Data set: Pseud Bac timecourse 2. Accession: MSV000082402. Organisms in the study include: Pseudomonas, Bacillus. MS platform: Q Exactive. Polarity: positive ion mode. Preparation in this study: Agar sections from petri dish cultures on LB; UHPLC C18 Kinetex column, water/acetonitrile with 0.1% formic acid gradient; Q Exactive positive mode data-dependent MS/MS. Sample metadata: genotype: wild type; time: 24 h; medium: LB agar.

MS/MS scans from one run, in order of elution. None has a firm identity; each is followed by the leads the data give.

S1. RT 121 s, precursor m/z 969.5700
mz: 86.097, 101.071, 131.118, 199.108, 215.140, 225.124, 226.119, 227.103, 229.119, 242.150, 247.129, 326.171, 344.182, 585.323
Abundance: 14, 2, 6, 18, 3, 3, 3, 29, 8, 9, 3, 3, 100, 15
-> By mass alone: 131.118 C6H15N2O+, 86.097 C5H12N+. Formula: undetermined. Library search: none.

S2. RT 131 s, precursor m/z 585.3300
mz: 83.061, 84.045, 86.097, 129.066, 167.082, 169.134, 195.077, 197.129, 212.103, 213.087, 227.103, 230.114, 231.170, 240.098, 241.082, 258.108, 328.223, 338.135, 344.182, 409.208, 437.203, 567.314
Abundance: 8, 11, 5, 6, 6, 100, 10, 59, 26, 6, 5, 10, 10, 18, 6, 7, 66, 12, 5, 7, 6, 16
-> By mass alone: 169.134 C9H17N2O+, 167.082 C8H11N2O2+, 129.066 C5H9N2O2+, 84.045 C4H6NO+, 83.061 C4H7N2+. Formula: undetermined. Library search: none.

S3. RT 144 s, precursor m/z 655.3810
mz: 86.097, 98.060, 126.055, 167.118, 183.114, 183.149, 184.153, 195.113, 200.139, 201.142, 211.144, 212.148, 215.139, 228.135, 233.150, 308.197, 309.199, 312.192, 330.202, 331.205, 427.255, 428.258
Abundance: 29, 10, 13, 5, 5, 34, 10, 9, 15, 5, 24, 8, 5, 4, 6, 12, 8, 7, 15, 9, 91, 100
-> By mass alone: 126.055 C6H8NO2+, 98.060 C5H8NO+, 86.097 C5H12N+. Often a marker: 86.097 (leucine or isoleucine immonium); isomers are possible. Formula: undetermined. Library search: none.
